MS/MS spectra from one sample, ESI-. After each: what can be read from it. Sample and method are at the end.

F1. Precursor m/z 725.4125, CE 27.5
[59.0138,67] "C2H3O2-"
[71.0137,28] "C3H3O2-"
[85.0296,6] "C4H5O2-"
[89.0244,48] "C3H5O3-"
[101.0244,22] "C4H5O3-"
[113.0243,16] "C5H5O3-"
[119.0349,17] "C4H7O4-"
[179.0558,9] "C6H11O6-"
[284.0322,4]
[665.3917,100] "C36H57O11- loss of C2H4O2"
Result: Ion C38H61O13-, likely [M+CH3COO]- of C36H58O11; structure open. Confidence 0.85.

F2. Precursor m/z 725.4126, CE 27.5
[57.0345,3]
[59.0139,57] "C2H3O2-"
[71.0138,27] "C3H3O2-"
[75.0089,3]
[85.0296,4]
[89.0244,26] "C3H5O3-"
[101.0243,24] "C4H5O3-"
[113.0246,18] "C5H5O3-"
[119.0349,13] "C4H7O4-"
[287.2233,7] "C16H31O4-"
[431.2654,10] "C22H39O8-"
[449.2761,28] "C22H41O9-"
[485.3331,2]
[665.3912,100] "C36H57O11- loss of C2H4O2"
Result: Ion C38H61O13-, likely [M+CH3COO]- of C36H58O11; structure open. Confidence 0.83.

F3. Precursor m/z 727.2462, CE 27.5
[119.0501,26] "C8H7O-"
[161.0457,2]
[163.0400,100] "C9H7O3-"
[179.0560,9] "C6H11O6-"
[325.0930,46] "C15H17O8-"
Result: Ion C33H43O18-, likely [M-H]- of C33H44O18; structure open. Confidence 0.75.

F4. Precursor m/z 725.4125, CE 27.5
[59.0138,54] "C2H3O2-"
[71.0137,30] "C3H3O2-"
[73.0295,5] "C3H5O2-"
[85.0295,7] "C4H5O2-"
[89.0244,33] "C3H5O3-"
[101.0243,21] "C4H5O3-"
[113.0242,15] "C5H5O3-"
[119.0349,9] "C4H7O4-"
[161.0454,2]
[179.0559,5] "C6H11O6-"
[275.1637,5]
[345.1921,5] "C17H29O7-"
[647.3785,16]
[665.3911,100] "C36H57O11- loss of C2H4O2"
Result: Ion C38H61O13-, likely [M+CH3COO]- of C36H58O11; structure open. Confidence 0.84.

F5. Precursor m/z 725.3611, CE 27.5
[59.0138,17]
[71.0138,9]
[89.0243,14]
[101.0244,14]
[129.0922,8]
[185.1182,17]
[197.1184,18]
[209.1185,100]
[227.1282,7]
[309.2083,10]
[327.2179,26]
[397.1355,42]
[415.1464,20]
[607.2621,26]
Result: Low-mass fragments fit 129.0922 C7H13O2-, 101.0244 C4H5O3-, 89.0243 C3H5O3-, 71.0138 C3H3O2-, 59.0138 C2H3O2-. Tentative formulas, best first: C46H49N2O6- (score 0.25, explains 94%).

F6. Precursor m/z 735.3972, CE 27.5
[59.0138,99] "C2H3O2-"
[71.0138,32] "C3H3O2-"
[73.0294,32] "C3H5O2-"
[83.0140,6] "C4H3O2-"
[85.0293,12] "C4H5O2-"
[89.0244,21] "C3H5O3-"
[101.0244,28] "C4H5O3-"
[113.0245,26] "C5H5O3-"
[119.0348,8] "C4H7O4-"
[149.0451,6] "C5H9O5-"
[161.0459,7] "C6H9O5-"
[631.3849,39] "C36H55O9- loss of C3H4O4"
[649.3955,34] "C36H57O10- loss of C3H2O3"
[691.4066,100] "C38H59O11- loss of CO2"
Result: Ion C39H59O13-, likely [M-H]- of C39H60O13; structure open. Confidence 0.76.

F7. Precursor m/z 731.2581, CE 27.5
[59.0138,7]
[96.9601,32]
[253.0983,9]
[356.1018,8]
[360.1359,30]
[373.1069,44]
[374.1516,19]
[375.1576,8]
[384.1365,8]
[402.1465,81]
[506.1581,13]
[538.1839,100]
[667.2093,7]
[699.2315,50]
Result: Precursor loses CH4O to 699.2315. Low-mass fragments fit 59.0138 C2H3O2-. Tentative formulas, best first: C38H43N4O7S2- (score 0.10, explains 100%).

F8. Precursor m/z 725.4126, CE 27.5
[59.0138,56] "C2H3O2-"
[71.0137,27] "C3H3O2-"
[89.0244,33] "C3H5O3-"
[101.0244,24] "C4H5O3-"
[113.0246,15] "C5H5O3-"
[116.9285,14]
[119.0348,10] "C4H7O4-"
[255.0299,14]
[284.0328,89] "C15H8O6-•"
[285.0416,12] "C15H9O6-"
[327.2185,10] "C18H31O5-"
[579.1362,7]
[647.3796,16] "C36H55O10- loss of C2H6O3"
[665.3917,100] "C36H57O11- loss of C2H4O2"
Result: Ion C38H61O13-, likely [M+CH3COO]- of C36H58O11; structure open. Confidence 0.82.

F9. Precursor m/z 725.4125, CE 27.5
[59.0138,67] "C2H3O2-"
[71.0137,28] "C3H3O2-"
[85.0296,6] "C4H5O2-"
[89.0244,48] "C3H5O3-"
[101.0244,22] "C4H5O3-"
[113.0243,16] "C5H5O3-"
[119.0349,17] "C4H7O4-"
[179.0558,9] "C6H11O6-"
[284.0322,4]
[665.3917,100] "C36H57O11- loss of C2H4O2"
Result: Ion C38H61O13-, likely [M+CH3COO]- of C36H58O11; structure open. Confidence 0.85.

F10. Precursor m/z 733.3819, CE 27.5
[59.0138,100] "C2H3O2-"
[71.0137,32] "C3H3O2-"
[73.0294,30] "C3H5O2-"
[85.0295,13] "C4H5O2-"
[89.0243,25] "C3H5O3-"
[101.0244,36] "C4H5O3-"
[113.0243,30] "C5H5O3-"
[119.0351,11] "C4H7O4-"
[161.0457,8] "C6H9O5-"
[611.3613,11] "C36H51O8- loss of C3H6O5"
[629.3706,57] "C36H53O9- loss of C3H4O4"
[647.3807,8] "C36H55O10- loss of C3H2O3"
[671.3830,21] "C38H55O10- loss of CH2O3"
[689.3909,66] "C38H57O11- loss of CO2"
Result: Best ion formula, uncertain: C39H57O13-. Confidence 0.58.

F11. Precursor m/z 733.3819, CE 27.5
[59.0138,100] "C2H3O2-"
[71.0139,37] "C3H3O2-"
[73.0294,21] "C3H5O2-"
[85.0295,8] "C4H5O2-"
[89.0242,22] "C3H5O3-"
[101.0243,25] "C4H5O3-"
[113.0241,24] "C5H5O3-"
[119.0349,7] "C4H7O4-"
[161.0465,4] "C6H9O5-"
[611.3608,7] "C36H51O8- loss of C3H6O5"
[629.3687,38] "C36H53O9- loss of C3H4O4"
[647.3796,14] "C36H55O10- loss of C3H2O3"
[671.3792,26] "C38H55O10- loss of CH2O3"
[689.3896,69] "C38H57O11- loss of CO2"
Result: Best ion formula, uncertain: C39H57O13-. Confidence 0.58.

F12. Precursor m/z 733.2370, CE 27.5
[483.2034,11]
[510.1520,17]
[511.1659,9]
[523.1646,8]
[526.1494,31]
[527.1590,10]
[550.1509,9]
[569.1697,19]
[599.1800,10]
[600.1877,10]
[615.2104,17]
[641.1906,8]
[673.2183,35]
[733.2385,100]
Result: Precursor loses C2H4O2 to 673.2183.

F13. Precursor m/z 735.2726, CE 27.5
[57.0345,7] "C3H5O-"
[59.0137,6] "C2H3O2-"
[85.0293,8] "C4H5O2-"
[99.0450,9] "C5H7O2-"
[119.0501,7] "C8H7O-"
[129.0191,9] "C5H5O4-"
[134.0374,22] "C8H6O2-•"
[149.0606,5] "C9H9O2-"
[163.0402,22] "C9H7O3-"
[179.0558,3]
[193.0505,71] "C10H9O4-"
[209.0667,34] "C7H13O7-"
[355.1039,100] "C16H19O9-"
[379.1618,11] "C16H27O10-"
Result: Best ion formula, uncertain: C32H47O19-. Confidence 0.60.

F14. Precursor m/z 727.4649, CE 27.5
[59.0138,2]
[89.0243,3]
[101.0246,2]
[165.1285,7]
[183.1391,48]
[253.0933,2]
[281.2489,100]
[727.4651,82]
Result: Tentative formulas, best first: C39H67O12- (score 0.62, explains 100%); C40H63N4O8- (score 0.10, explains 100%). Under C39H67O12-: assigned ions: 281.2489 C18H33O2-, 183.1391 C11H19O2-, 165.1285 C11H17O-.

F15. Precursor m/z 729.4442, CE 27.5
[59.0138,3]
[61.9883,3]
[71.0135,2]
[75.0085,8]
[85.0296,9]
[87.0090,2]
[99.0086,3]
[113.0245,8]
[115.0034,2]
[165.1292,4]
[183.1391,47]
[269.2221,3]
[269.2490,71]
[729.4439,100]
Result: Low-mass fragments fit 113.0245 C5H5O3-, 85.0296 C4H5O2-, 75.0085 C2H3O3-. Tentative formulas, best first: C39H61N4O9- (score 0.09, explains 89%).

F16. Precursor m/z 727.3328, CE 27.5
[59.0136,6] "C2H3O2-"
[71.0138,2] "C3H3O2-"
[96.9289,1]
[96.9602,2]
[101.0244,1] "C4H5O3-"
[113.0239,2] "C5H5O3-"
[195.1388,2] "C12H19O2-"
[293.2125,17] "C18H29O3-"
[397.1331,2]
[415.1438,8]
[455.1931,2]
[532.1910,1]
[691.3556,15] "C33H55O15- loss of HCl"
[727.3312,100] "precursor"
Result: Best ion formula, uncertain: C33H56ClO15-. Confidence 0.51.

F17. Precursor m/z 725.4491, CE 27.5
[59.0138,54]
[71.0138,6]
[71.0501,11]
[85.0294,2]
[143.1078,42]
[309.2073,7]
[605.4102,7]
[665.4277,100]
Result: Precursor loses C2H4O2 to 665.4277. Low-mass fragments fit 143.1078 C8H15O2-, 71.0501 C4H7O-, 71.0138 C3H3O2-, 59.0138 C2H3O2-. Tentative formulas, best first: C40H61N4O8- (score 0.10, explains 94%).

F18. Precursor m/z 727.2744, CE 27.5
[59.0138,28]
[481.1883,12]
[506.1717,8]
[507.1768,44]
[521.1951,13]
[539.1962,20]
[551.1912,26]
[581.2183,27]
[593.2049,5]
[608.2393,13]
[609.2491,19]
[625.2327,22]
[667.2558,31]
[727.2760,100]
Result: Precursor loses C2H4O2 to 667.2558, C6H10O4 to 581.2183. Low-mass fragments fit 59.0138 C2H3O2-.

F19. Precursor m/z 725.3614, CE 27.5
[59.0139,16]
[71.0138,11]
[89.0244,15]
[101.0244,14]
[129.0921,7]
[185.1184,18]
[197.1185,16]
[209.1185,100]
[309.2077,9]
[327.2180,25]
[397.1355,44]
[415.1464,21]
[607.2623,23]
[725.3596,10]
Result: Low-mass fragments fit 129.0921 C7H13O2-, 101.0244 C4H5O3-, 89.0244 C3H5O3-, 71.0138 C3H3O2-, 59.0139 C2H3O2-. Tentative formulas, best first: C34H53N4O13- (score 0.09, explains 97%).

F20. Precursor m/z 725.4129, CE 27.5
[59.0138,57] "C2H3O2-"
[71.0138,21] "C3H3O2-"
[85.0296,4]
[89.0243,35] "C3H5O3-"
[101.0244,18] "C4H5O3-"
[113.0244,14] "C5H5O3-"
[119.0350,12] "C4H7O4-"
[179.0562,4]
[227.0348,3]
[255.0298,9]
[284.0327,45] "C15H8O6-•"
[285.0415,6] "C15H9O6-"
[665.3913,100] "C36H57O11- loss of C2H4O2"
Result: Ion C38H61O13-, likely [M+CH3COO]- of C36H58O11; structure open. Confidence 0.84.

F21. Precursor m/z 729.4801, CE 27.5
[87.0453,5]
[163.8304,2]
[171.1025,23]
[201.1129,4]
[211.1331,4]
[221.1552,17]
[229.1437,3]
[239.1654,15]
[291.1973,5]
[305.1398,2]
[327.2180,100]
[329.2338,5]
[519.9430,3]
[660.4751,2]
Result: Tentative formulas, best first: C39H69O12- (score 0.89, explains 70%); C40H65N4O8- (score 0.08, explains 81%). Under C39H69O12-: assigned ions: 329.2338 C18H33O5-, 327.2180 C18H31O5-, 291.1973 C18H27O3-, 239.1654 C14H23O3-, 221.1552 C14H21O2-, 201.1129 C10H17O4-, 171.1025 C9H15O3-, 87.0453 C4H7O2-.

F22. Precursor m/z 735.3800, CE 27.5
[57.0345,42] "C3H5O-"
[59.0138,100] "C2H3O2-"
[71.0138,15] "C3H3O2-"
[73.0295,13] "C3H5O2-"
[99.0452,31] "C5H7O2-"
[101.0244,19] "C4H5O3-"
[113.0245,13] "C5H5O3-"
[125.0243,17] "C6H5O3-"
[283.0614,33] "C16H11O5-"
[487.3289,29] "C26H47O8-"
[529.3372,13] "C28H49O9-"
[547.3499,56] "C28H51O10- loss of C7H8O6"
[691.3977,59]
[735.3906,14] "precursor"
Result: Best ion formula, uncertain: C35H59O16-. Confidence 0.65.

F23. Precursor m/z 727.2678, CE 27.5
[59.0138,15] "C2H3O2-"
[71.0138,12] "C3H3O2-"
[75.0086,10] "C2H3O3-"
[85.0294,14] "C4H5O2-"
[89.0244,9] "C3H5O3-"
[99.0086,6] "C4H3O3-"
[113.0244,25] "C5H5O3-"
[165.1283,21] "C11H17O-"
[183.1390,45] "C11H19O2-"
[227.1290,7] "C12H19O4-"
[249.0614,9] "C9H13O8-"
[267.0723,16] "C9H15O9-"
[667.4077,16]
[727.2670,100] "precursor"
Result: Ion C30H47O20-, likely [M-H]- of C30H48O20; structure open. Confidence 0.76.

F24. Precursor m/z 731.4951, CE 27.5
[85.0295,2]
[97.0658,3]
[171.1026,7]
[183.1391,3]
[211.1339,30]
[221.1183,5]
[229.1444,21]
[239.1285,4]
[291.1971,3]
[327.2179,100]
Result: Tentative formulas, best first: C39H71O12- (score 0.89, explains 100%). Under C39H71O12-: fragments: 327.2179 C18H31O5-, 239.1285 C13H19O4-, 229.1444 C12H21O4-, 221.1183 C13H17O3-, 211.1339 C12H19O3-, 171.1026 C9H15O3-.

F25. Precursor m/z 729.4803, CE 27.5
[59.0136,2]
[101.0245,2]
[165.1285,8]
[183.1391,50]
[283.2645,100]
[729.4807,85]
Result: Tentative formulas, best first: C39H69O12- (score 0.81, explains 81%); C40H65N4O8- (score 0.13, explains 81%). Under C39H69O12-: peaks explained: 283.2645 C18H35O2-, 183.1391 C11H19O2-, 165.1285 C11H17O-.

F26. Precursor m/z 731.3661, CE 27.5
[59.0138,100] "C2H3O2-"
[71.0138,41] "C3H3O2-"
[73.0294,45] "C3H5O2-"
[83.0139,11] "C4H3O2-"
[85.0294,11] "C4H5O2-"
[89.0244,23] "C3H5O3-"
[101.0245,42] "C4H5O3-"
[113.0244,35] "C5H5O3-"
[119.0346,9] "C4H7O4-"
[161.0457,14] "C6H9O5-"
[465.2998,7]
[627.3545,52] "C36H51O9- loss of C3H4O4"
[645.3660,27] "C36H53O10- loss of C3H2O3"
[687.3762,45] "C38H55O11- loss of CO2"
Result: Ion C39H55O13-, likely [M-H]- of C39H56O13; structure open. Confidence 0.80.

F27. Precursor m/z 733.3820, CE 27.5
[59.0138,100] "C2H3O2-"
[71.0138,29] "C3H3O2-"
[73.0294,68] "C3H5O2-"
[83.0139,12] "C4H3O2-"
[85.0295,5] "C4H5O2-"
[89.0244,11] "C3H5O3-"
[101.0244,45] "C4H5O3-"
[113.0244,16] "C5H5O3-"
[131.0348,6] "C5H7O4-"
[149.0458,7] "C5H9O5-"
[161.0456,15] "C6H9O5-"
[221.0667,5] "C8H13O7-"
[673.4055,5]
[689.3906,8] "C38H57O11- loss of CO2"
Result: Best ion formula, uncertain: C39H57O13-. Confidence 0.58.

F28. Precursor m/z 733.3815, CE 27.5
[59.0138,100] "C2H3O2-"
[71.0138,41] "C3H3O2-"
[73.0293,31] "C3H5O2-"
[85.0294,13] "C4H5O2-"
[89.0243,23] "C3H5O3-"
[96.9600,69]
[101.0244,36] "C4H5O3-"
[113.0244,25] "C5H5O3-"
[211.1339,10] "C12H19O3-"
[311.2017,13] "C21H27O2-"
[329.2348,23] "C18H33O5-"
[629.3700,74] "C36H53O9- loss of C3H4O4"
[647.3792,33] "C36H55O10- loss of C3H2O3"
[689.3903,83] "C38H57O11- loss of CO2"
Result: Best ion formula, uncertain: C39H57O13-. Confidence 0.58.

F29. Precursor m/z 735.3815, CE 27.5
[57.0345,69] "C3H5O-"
[59.0139,100] "C2H3O2-"
[71.0137,17] "C3H3O2-"
[99.0451,59] "C5H7O2-"
[101.0244,27] "C4H5O3-"
[113.0245,14] "C5H5O3-"
[125.0244,31] "C6H5O3-"
[229.1803,12]
[487.3286,44] "C26H47O8-"
[529.3393,24] "C28H49O9-"
[547.3494,55] "C28H51O10- loss of C7H8O6"
[589.3600,13] "C30H53O11- loss of C5H6O5"
[691.3928,83] "C34H59O14- loss of CO2"
[735.3925,16]
Result: Best ion formula, uncertain: C35H59O16-. Confidence 0.65.

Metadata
Source given for the study: Astragalus membranaceus
MS platform: Q Exactive
Project: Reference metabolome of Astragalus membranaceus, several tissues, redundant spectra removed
